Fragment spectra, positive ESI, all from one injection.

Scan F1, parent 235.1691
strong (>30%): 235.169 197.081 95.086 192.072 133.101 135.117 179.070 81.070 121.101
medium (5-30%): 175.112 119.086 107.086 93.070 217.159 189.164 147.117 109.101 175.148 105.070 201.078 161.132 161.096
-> Ion formula C15H23O2+; adduct and structure open. (p = 1.00). Observed at 9.1 min.
Chance of each structure for C15H22O2 [M+H]+: Valerenic acid, CC(=CC1CCC(C)C2CCC(C)=C12)C(=O)O, p=0.16 | 3,7,11-trimethyl-1-oxacyclotrideca-3,7,11-trien-2-one, CC1=CCCC(C)=CCOC(=O)C(C)=CCC1, p=0.03 | other, p=0.81
Annotated peaks: 235.169 C15H23O2+ (precursor) | 217.159 C15H21O+ (loss of H2O) | 189.164 C14H21+ (loss of CH2O2) | 175.148 C13H19+ (loss of C2H4O2) | 175.112 C12H15O+ (loss of C3H8O) | 161.132 C12H17+ (loss of C3H6O2) | 161.096 C11H13O+ (loss of C4H10O) | 147.117 C11H15+ (loss of C4H8O2) | 135.117 C10H15+ (loss of C5H8O2) | 119.086 C9H11+ (loss of C6H12O2) | 109.101 C8H13+ (loss of C7H10O2) | 107.086 C8H11+ (loss of C7H12O2) | 105.070 C8H9+ (loss of C7H14O2) | 95.086 C7H11+ (loss of C8H12O2) | 93.070 C7H9+ (loss of C8H14O2) | 81.070 C6H9+ (loss of C9H14O2)

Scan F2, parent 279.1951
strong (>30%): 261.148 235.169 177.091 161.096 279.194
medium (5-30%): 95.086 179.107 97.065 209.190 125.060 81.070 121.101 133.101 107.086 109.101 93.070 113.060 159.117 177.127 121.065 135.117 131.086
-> Ion formula C17H27O3+; adduct and structure open. (p = 0.99). Observed at 9.1 min.
Annotated peaks: 279.194 C17H27O3+ (precursor) | 235.169 C15H23O2+ (loss of C2H4O) | 209.190 C14H25O+ (loss of C3H2O2) | 179.107 C11H15O2+ (loss of C6H12O) | 177.127 C12H17O+ (loss of C5H10O2) | 177.091 C11H13O2+ (loss of C6H14O) | 161.096 C11H13O+ (loss of C6H14O2) | 159.117 C12H15+ (loss of C5H12O3) | 135.117 C10H15+ (loss of C7H12O3) | 131.086 C10H11+ (loss of C7H16O3) | 125.060 C7H9O2+ (loss of C10H18O) | 121.065 C8H9O+ (loss of C9H18O2) | 113.060 C6H9O2+ (loss of C11H18O) | 109.101 C8H13+ (loss of C9H14O3) | 107.086 C8H11+ (loss of C9H16O3) | 97.065 C6H9O+ (loss of C11H18O2) | 95.086 C7H11+ (loss of C10H16O3) | 93.070 C7H9+ (loss of C10H18O3) | 81.070 C6H9+ (loss of C11H18O3)

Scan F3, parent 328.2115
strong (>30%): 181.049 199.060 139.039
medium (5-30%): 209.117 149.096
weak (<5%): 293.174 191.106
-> C17H30NO5+; most likely C17H26O5 as [M+NH4]+. No structure assigned. (p = 0.87). Observed at 9.1 min.
Annotated peaks: 209.117 C12H17O3+ (loss of C5H13NO2) | 199.060 C9H11O5+ (loss of C8H19N) | 149.096 C10H13O+ (loss of C7H17NO4) | 139.039 C7H7O3+ (loss of C10H23NO2)

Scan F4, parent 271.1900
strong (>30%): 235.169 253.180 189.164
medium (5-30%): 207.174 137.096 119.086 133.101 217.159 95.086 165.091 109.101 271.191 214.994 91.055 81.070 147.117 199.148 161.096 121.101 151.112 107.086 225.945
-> C15H27O4+; most likely C15H26O4 as [M+H]+. No structure assigned. (p = 0.83). Observed at 9.2 min.
Annotated peaks: 271.191 C15H27O4+ (precursor) | 253.180 C15H25O3+ (loss of H2O) | 235.169 C15H23O2+ (loss of 2 H2O) | 217.159 C15H21O+ (loss of 3 H2O) | 207.174 C14H23O+ (loss of CH2O2 + H2O) | 199.148 C15H19+ (loss of H8O4) | 189.164 C14H21+ (loss of CH6O4) | 151.112 C10H15O+ (loss of C5H12O3) | 147.117 C11H15+ (loss of C4H12O4) | 137.096 C9H13O+ (loss of C6H14O3) | 119.086 C9H11+ (loss of C6H16O4) | 109.101 C8H13+ (loss of C7H14O4) | 107.086 C8H11+ (loss of C7H16O4) | 95.086 C7H11+ (loss of C8H16O4) | 91.055 C7H7+ (loss of C8H20O4) | 81.070 C6H9+ (loss of C9H18O4)

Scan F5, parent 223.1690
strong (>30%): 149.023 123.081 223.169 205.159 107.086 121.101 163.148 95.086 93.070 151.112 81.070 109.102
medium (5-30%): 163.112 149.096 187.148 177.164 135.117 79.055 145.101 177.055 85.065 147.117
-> Ion formula C14H23O2+; adduct and structure open. (p = 1.00). Observed at 9.2 min.
Annotated peaks: 223.169 C14H23O2+ (precursor) | 205.159 C14H21O+ (loss of H2O) | 187.148 C14H19+ (loss of 2 H2O) | 177.164 C13H21+ (loss of CH2O2) | 163.148 C12H19+ (loss of C2H4O2) | 163.112 C11H15O+ (loss of C3H8O) | 151.112 C10H15O+ (loss of C4H8O) | 149.096 C10H13O+ (loss of C4H10O) | 147.117 C11H15+ (loss of C3H8O2) | 145.101 C11H13+ (loss of C3H10O2) | 135.117 C10H15+ (loss of C4H8O2) | 109.102 C8H13+ (loss of C6H10O2) | 107.086 C8H11+ (loss of C6H12O2) | 95.086 C7H11+ (loss of C7H12O2) | 93.070 C7H9+ (loss of C7H14O2) | 85.065 C5H9O+ (loss of C9H14O) | 81.070 C6H9+ (loss of C8H14O2) | 79.055 C6H7+ (loss of C8H16O2)

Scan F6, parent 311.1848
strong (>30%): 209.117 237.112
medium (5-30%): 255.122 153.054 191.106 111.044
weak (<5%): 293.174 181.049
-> Ion formula probably C17H27O5+. (p = 0.83). Observed at 9.2 min.
Annotated peaks: 209.117 C12H17O3+ (loss of C5H10O2) | 191.106 C12H15O2+ (loss of C5H12O3) | 181.049 C9H9O4+ (loss of C8H18O) | 153.054 C8H9O3+ (loss of C9H18O2) | 111.044 C6H7O2+

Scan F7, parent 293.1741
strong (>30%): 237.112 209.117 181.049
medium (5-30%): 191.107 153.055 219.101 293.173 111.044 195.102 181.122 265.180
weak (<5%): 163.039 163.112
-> C17H25O4+; most likely C17H24O4 as [M+H]+. No structure assigned. (p = 0.83). Observed at 9.2 min.
Annotated peaks: 293.173 C17H25O4+ (precursor) | 265.180 C16H25O3+ (loss of CO) | 237.112 C13H17O4+ (loss of C4H8) | 219.101 C13H15O3+ (loss of C4H10O) | 209.117 C12H17O3+ (loss of C5H8O) | 195.102 C11H15O3+ (loss of C6H10O) | 191.107 C12H15O2+ (loss of C5H10O2) | 181.122 C11H17O2+ (loss of C6H8O2) | 181.049 C9H9O4+ (loss of C8H16) | 163.112 C11H15O+ (loss of C6H10O3) | 163.039 C9H7O3+ (loss of C8H18O) | 153.055 C8H9O3+ (loss of C9H16O) | 111.044 C6H7O2+ (loss of C11H18O2)

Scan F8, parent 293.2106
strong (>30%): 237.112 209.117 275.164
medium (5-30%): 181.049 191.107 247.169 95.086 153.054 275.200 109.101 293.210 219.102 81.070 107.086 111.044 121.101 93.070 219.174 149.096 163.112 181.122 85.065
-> Ion formula C18H29O3+; adduct and structure open. (p = 0.95). Observed at 9.2 min.
Annotated peaks: 293.210 C18H29O3+ (precursor) | 275.200 C18H27O2+ (loss of H2O) | 247.169 C16H23O2+ (loss of C2H6O) | 219.174 C15H23O+ (loss of C3H6O2) | 209.117 C12H17O3+ (loss of C6H12) | 191.107 C12H15O2+ (loss of C6H14O) | 181.122 C11H17O2+ (loss of C7H12O) | 163.112 C11H15O+ (loss of C7H14O2) | 153.054 C8H9O3+ (loss of C10H20) | 149.096 C10H13O+ (loss of C8H16O2) | 111.044 C6H7O2+ (loss of C12H22O) | 109.101 C8H13+ (loss of C10H16O3) | 107.086 C8H11+ (loss of C10H18O3) | 95.086 C7H11+ (loss of C11H18O3) | 93.070 C7H9+ | 85.065 C5H9O+ | 81.070 C6H9+

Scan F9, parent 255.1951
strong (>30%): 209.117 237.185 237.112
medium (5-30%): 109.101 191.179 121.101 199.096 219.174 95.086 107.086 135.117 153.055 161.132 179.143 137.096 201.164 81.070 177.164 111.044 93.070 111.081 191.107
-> Ion formula C15H27O3+; adduct and structure open. (p = 1.00). Observed at 9.3 min.
Annotated peaks: 237.185 C15H25O2+ (loss of H2O) | 219.174 C15H23O+ (loss of 2 H2O) | 201.164 C15H21+ (loss of 3 H2O) | 191.179 C14H23+ (loss of CH2O2 + H2O) | 179.143 C12H19O+ (loss of C3H8O2) | 177.164 C13H21+ (loss of C2H6O3) | 161.132 C12H17+ (loss of C3H10O3) | 137.096 C9H13O+ (loss of C6H14O2) | 135.117 C10H15+ (loss of C5H12O3) | 111.081 C7H11O+ (loss of C8H16O2) | 111.044 C6H7O2+ (loss of C9H20O) | 109.101 C8H13+ (loss of C7H14O3) | 107.086 C8H11+ (loss of C7H16O3) | 95.086 C7H11+ (loss of C8H16O3) | 93.070 C7H9+ (loss of C8H18O3) | 81.070 C6H9+ (loss of C9H18O3)

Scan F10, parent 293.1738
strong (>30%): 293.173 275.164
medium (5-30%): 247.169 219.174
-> Neutral losses: H2O to 275.164, CH2O2 to 247.169, C2H2O3 to 219.174. Ranked ion formulas (unconfirmed): C17H25O4+ (score 0.68, explains 59%). The first would be C17H24O4 as [M+H]+. If C17H25O4+: fragment formulas: 275.164 C17H23O3+, 247.169 C16H23O2+, 219.174 C15H23O+. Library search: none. Observed at 9.3 min.

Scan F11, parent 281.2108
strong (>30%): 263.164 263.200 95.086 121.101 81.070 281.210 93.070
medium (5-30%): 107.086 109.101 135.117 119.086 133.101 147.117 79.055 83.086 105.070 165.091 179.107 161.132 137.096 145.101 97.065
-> Ion formula C17H29O3+; adduct and structure open. (p = 1.00). Observed at 9.3 min.
Annotated peaks: 281.210 C17H29O3+ (precursor) | 263.200 C17H27O2+ (loss of H2O) | 179.107 C11H15O2+ (loss of C6H14O) | 165.091 C10H13O2+ (loss of C7H16O) | 161.132 C12H17+ (loss of C5H12O3) | 147.117 C11H15+ (loss of C6H14O3) | 145.101 C11H13+ (loss of C6H16O3) | 137.096 C9H13O+ (loss of C8H16O2) | 135.117 C10H15+ (loss of C7H14O3) | 119.086 C9H11+ (loss of C8H18O3) | 109.101 C8H13+ (loss of C9H16O3) | 107.086 C8H11+ (loss of C9H18O3) | 105.070 C8H9+ (loss of C9H20O3) | 97.065 C6H9O+ (loss of C11H20O2) | 95.086 C7H11+ (loss of C10H18O3) | 93.070 C7H9+ (loss of C10H20O3) | 83.086 C6H11+ (loss of C11H18O3) | 81.070 C6H9+ | 79.055 C6H7+

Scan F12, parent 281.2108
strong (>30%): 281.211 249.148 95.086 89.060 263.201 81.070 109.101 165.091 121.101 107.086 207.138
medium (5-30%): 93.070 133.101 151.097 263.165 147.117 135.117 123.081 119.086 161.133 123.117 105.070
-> Ion formula C17H29O3+; adduct and structure open. (p = 0.99). Observed at 9.5 min.
Annotated peaks: 281.211 C17H29O3+ (precursor) | 263.201 C17H27O2+ (loss of H2O) | 207.138 C13H19O2+ (loss of C4H10O) | 165.091 C10H13O2+ (loss of C7H16O) | 161.133 C12H17+ (loss of C5H12O3) | 147.117 C11H15+ (loss of C6H14O3) | 135.117 C10H15+ (loss of C7H14O3) | 123.117 C9H15+ (loss of C8H14O3) | 119.086 C9H11+ (loss of C8H18O3) | 109.101 C8H13+ (loss of C9H16O3) | 107.086 C8H11+ (loss of C9H18O3) | 105.070 C8H9+ (loss of C9H20O3) | 95.086 C7H11+ (loss of C10H18O3) | 93.070 C7H9+ (loss of C10H20O3) | 81.070 C6H9+

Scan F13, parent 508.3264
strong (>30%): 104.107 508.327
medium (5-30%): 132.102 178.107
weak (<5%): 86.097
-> [M+H]+ of C28H45NO7; probably CCC=CCC=CCC=CCC=CCC=CCC(=O)OCC(O)COC(OCC[N+](C)(C)C)C(=O)[O-] or a near isomer. (p = 0.71). Observed at 9.5 min.
Chance of each structure for C28H45NO7 [M+H]+: CCC=CCC=CCC=CCC=CCC=CCC(=O)OCC(O)COC(OCC[N+](C)(C)C)C(=O)[O-], p=0.71 | other, p=0.29
Annotated peaks: 508.327 C28H46NO7+ (precursor) | 178.107 C7H16NO4+ | 132.102 C6H14NO2+ | 104.107 C5H14NO+ | 86.097 C5H12N+

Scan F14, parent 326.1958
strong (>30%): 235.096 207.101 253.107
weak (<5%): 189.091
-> C17H28NO5+; most likely C17H24O5 as [M+NH4]+. No structure assigned. (p = 0.88). Observed at 9.5 min.
Annotated peaks: 253.107 C13H17O5+ (loss of C4H11N) | 207.101 C12H15O3+ (loss of C5H13NO2)

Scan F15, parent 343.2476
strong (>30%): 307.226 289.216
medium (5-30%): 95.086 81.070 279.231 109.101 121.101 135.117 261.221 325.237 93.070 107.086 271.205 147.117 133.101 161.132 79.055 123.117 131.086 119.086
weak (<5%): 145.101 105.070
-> C19H35O5+; most likely C19H34O5 as [M+H]+. No structure assigned. (p = 0.82). Observed at 9.6 min.
Chance of each structure for C19H34O5 [M+H]+: 8-oxononadecanedioic acid, O=C(O)CCCCCCCCCCC(=O)CCCCCCC(=O)O, p=0.07 | 10-oxononadecanedioic acid, O=C(O)CCCCCCCCC(=O)CCCCCCCCC(=O)O (in silico), p=0.07 | 2,2,14,14-tetramethyl-8-oxopentadecanedioic acid, CC(C)(CCCCCC(=O)CCCCCC(C)(C)C(=O)O)C(=O)O, p=0.03 | other, p=0.83
Annotated peaks: 325.237 C19H33O4+ (loss of H2O) | 289.216 C19H29O2+ (loss of 3 H2O) | 279.231 C18H31O2+ (loss of CH2O2 + H2O) | 271.205 C19H27O+ (loss of H8O4) | 261.221 C18H29O+ (loss of CH6O4) | 161.132 C12H17+ (loss of C7H18O5) | 147.117 C11H15+ (loss of C8H20O5) | 145.101 C11H13+ (loss of C8H22O5) | 135.117 C10H15+ | 131.086 C10H11+ | 123.117 C9H15+ | 119.086 C9H11+ | 109.101 C8H13+ | 107.086 C8H11+ | 105.070 C8H9+ | 95.086 C7H11+ | 93.070 C7H9+ | 81.070 C6H9+ | 79.055 C6H7+

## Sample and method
Source given for the study: environmental samples
Mass spectrometer: Q Exactive
Study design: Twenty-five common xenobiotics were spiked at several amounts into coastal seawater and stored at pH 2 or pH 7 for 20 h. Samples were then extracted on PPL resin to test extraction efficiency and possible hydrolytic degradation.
Setting: coastal seawater pier
Storage ph: 7
Treatment: xenobiotic mix spike
Material: seawater extracted on PPL resin
Time: 20 h
Dose: 10 ng
Study: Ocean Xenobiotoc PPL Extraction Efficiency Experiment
